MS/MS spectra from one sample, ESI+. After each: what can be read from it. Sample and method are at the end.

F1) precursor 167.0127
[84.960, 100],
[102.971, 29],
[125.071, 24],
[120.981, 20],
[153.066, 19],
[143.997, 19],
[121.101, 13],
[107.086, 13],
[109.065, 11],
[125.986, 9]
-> Reads as inorganic or metal-containing ion. (p = 0.80). Observed at 230 s.

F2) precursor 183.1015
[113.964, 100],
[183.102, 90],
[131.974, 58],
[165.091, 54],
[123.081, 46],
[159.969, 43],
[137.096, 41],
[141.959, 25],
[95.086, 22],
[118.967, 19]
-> Likely formula C10H14O3 ([M+H]+, ion C10H15O3+). Observed at 232 s.

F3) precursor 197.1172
[165.055, 100],
[137.060, 69] "C8H9O2+ (loss of C3H8O)",
[197.117, 54] "C11H17O3+ (precursor)",
[179.107, 45] "C11H15O2+ (loss of H2O)",
[123.081, 40] "C8H11O+ (loss of C3H6O2)",
[135.117, 32] "C10H15+ (loss of CH2O3)",
[155.070, 31] "C8H11O3+ (loss of C3H6)",
[137.096, 22] "C9H13O+ (loss of C2H4O2)",
[109.065, 21] "C7H9O+ (loss of C4H8O2)",
[151.075, 20] "C9H11O2+ (loss of C2H6O)"
-> Likely formula C11H16O3 ([M+H]+, ion C11H17O3+). (p = 0.73). Observed at 237 s.

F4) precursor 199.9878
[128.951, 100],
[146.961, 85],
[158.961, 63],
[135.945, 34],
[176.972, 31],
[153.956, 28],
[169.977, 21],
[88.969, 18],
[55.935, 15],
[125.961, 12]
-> Reads as inorganic or metal-containing ion. (p = 0.80). Observed at 242 s.

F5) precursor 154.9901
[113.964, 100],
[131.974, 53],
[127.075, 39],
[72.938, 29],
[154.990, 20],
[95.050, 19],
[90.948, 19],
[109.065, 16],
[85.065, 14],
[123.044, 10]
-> Probably not a sample metabolite as such: iron adduct ion, FeC4H7N2O+. (p = 0.96). Observed at 242 s.

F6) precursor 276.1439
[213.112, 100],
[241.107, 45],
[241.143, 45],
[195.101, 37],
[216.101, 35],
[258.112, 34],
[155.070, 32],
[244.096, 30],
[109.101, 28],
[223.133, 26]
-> Tentative composition C12H22NO6+. Observed at 246 s.

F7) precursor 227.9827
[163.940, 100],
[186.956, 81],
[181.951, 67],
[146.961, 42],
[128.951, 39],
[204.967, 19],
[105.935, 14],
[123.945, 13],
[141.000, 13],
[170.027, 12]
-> Reads as inorganic or metal-containing ion. (p = 0.80). Observed at 247 s.

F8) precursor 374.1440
[219.209, 100],
[339.107, 80] "C16H19O8+ (loss of H2O + NH3)",
[357.119, 65] "C16H21O9+ (loss of NH3)",
[321.134, 46],
[339.144, 46],
[180.066, 32] "C9H10NO3+",
[321.097, 32] "C16H17O7+ (loss of 2 H2O + NH3)",
[86.097, 31],
[293.102, 30] "C15H17O6+ (loss of CH7NO3)",
[311.113, 29] "C15H19O7+ (loss of CH5NO2)"
-> Tentative composition C16H24NO9+. (p = 0.77). Observed at 248 s.

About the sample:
Source given for the study: environmental samples
Study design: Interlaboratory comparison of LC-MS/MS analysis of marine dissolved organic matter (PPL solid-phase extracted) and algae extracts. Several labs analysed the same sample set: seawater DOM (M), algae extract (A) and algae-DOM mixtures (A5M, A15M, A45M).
Method: laboratory 8
Extract: PPL solid-phase extraction
Material: algae extract 15% in marine DOM
Dataset: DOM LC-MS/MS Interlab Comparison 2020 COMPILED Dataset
